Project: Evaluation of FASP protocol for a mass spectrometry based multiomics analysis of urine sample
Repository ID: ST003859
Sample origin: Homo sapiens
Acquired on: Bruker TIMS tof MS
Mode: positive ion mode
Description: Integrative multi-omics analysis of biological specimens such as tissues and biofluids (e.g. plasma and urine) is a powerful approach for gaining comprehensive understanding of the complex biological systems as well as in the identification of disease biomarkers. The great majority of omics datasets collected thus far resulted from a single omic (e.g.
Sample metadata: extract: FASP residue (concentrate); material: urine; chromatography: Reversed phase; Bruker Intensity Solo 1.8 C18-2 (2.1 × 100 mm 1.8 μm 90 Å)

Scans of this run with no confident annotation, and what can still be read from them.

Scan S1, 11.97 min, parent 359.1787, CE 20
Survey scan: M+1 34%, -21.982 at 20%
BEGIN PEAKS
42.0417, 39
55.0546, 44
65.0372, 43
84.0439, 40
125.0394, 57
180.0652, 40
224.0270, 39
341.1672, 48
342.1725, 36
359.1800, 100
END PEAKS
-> By mass alone: 84.0439 C4H6NO+. Possible markers: 84.0439 (glutamate or glutamine fragment). Formula: undetermined. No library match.

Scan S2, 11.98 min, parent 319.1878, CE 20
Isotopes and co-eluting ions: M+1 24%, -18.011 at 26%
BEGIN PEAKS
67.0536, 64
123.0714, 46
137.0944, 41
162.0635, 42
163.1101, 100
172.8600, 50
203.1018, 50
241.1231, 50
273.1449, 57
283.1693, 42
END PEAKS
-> Best ion formula, uncertain: C19H27O4+. Some main peaks are unassigned, so the spectrum may be mixed.

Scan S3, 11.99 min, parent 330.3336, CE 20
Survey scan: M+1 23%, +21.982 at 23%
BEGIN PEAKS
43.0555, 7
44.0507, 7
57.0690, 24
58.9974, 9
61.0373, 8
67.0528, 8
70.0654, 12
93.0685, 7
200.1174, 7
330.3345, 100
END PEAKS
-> Best ion formula, uncertain: C20H44NO2+.
Peak assignments: m/z 57.0690 C4H9+ | m/z 67.0528 C5H7+ | m/z 93.0685 C7H9+ | m/z 330.3345 C20H44NO2+ (precursor)

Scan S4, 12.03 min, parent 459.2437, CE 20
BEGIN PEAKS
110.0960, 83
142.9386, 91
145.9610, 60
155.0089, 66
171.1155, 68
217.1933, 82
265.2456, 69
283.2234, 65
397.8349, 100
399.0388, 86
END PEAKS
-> By mass alone: 171.1155 C13H15+, 110.0960 C7H12N+. Formula: undetermined. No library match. The spectrum may be mixed.

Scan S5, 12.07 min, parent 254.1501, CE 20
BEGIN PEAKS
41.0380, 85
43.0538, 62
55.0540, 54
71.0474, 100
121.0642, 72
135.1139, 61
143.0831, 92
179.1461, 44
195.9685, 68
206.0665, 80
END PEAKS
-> By mass alone: 121.0642 C8H9O+, 55.0540 C4H7+, 43.0538 C3H7+, 41.0380 C3H5+. Formula: undetermined. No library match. The spectrum may be mixed.

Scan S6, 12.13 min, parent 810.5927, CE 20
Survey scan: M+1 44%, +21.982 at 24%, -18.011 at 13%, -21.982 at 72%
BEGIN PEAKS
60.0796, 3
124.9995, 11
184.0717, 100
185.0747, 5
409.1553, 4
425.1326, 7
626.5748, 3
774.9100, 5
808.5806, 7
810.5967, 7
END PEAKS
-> Likely formula C46H84NO8P ([M+H]+, ion C46H85NO8P+). Likely class: Glycerophospholipids.
Peak assignments: m/z 124.9995 C2H6O4P+ | m/z 184.0717 C5H15NO4P+ | m/z 810.5967 C46H85NO8P+ (precursor)

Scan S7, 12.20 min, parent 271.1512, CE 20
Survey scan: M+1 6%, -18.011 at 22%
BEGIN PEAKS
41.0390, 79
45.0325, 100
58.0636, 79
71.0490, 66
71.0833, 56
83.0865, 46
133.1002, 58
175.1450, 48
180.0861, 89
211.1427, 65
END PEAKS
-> By mass alone: 133.1002 C10H13+, 71.0490 C4H7O+. Formula: undetermined. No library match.

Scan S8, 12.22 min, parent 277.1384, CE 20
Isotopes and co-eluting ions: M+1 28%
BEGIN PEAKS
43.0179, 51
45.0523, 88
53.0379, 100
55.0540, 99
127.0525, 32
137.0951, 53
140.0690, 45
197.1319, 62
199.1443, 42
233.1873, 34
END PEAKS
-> By mass alone: 137.0951 C9H13O+, 55.0540 C4H7+, 53.0379 C4H5+, 43.0179 C2H3O+. Formula: undetermined. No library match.

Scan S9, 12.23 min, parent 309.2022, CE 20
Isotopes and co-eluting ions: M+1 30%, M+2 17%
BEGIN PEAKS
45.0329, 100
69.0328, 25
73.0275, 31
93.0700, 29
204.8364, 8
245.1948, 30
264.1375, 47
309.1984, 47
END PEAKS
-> By mass alone: 73.0275 C3H5O2+, 69.0328 C4H5O+, 45.0329 C2H5O+. Formula: undetermined. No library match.

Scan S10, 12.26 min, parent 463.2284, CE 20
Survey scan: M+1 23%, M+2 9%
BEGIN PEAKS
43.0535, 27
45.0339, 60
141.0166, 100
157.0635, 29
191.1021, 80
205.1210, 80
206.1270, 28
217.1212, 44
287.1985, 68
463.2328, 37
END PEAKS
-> Best ion formula, uncertain: C25H35O8+.
Peak assignments: m/z 43.0535 C3H7+ | m/z 45.0339 C2H5O+ | m/z 141.0166 C6H5O4+ | m/z 157.0635 C11H9O+ | m/z 205.1210 C13H17O2+ | m/z 217.1212 C14H17O2+ | m/z 287.1985 C19H27O2+ | m/z 463.2328 C25H35O8+ (precursor)

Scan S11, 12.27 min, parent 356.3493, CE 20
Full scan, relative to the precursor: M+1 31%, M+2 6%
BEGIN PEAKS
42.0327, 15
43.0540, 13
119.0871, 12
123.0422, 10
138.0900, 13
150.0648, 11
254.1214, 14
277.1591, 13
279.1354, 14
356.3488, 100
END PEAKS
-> Best ion formula, uncertain: C22H46NO2+.

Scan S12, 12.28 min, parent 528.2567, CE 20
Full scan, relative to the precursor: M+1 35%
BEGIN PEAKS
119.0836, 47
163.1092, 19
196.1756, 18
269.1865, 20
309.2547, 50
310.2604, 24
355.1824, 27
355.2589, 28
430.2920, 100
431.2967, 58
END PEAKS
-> Formula: undetermined. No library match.

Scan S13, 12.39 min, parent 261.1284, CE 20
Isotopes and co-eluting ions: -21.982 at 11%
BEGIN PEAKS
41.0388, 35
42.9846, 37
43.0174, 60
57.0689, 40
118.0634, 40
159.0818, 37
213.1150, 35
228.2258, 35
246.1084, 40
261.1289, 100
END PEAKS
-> By mass alone: 57.0689 C4H9+, 43.0174 C2H3O+, 41.0388 C3H5+. Formula: undetermined. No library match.

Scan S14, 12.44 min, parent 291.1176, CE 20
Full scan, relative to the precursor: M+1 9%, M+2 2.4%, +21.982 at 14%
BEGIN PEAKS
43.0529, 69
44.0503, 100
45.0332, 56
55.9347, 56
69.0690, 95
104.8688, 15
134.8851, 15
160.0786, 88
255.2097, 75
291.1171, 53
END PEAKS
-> By mass alone: 69.0690 C5H9+, 45.0332 C2H5O+. Formula: undetermined. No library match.

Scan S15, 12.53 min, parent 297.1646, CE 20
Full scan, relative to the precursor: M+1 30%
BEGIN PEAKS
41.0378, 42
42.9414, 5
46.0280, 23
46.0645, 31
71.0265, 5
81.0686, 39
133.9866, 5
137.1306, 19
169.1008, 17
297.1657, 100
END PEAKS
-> By mass alone: 46.0645 C2H8N+, 41.0378 C3H5+. Formula: undetermined. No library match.
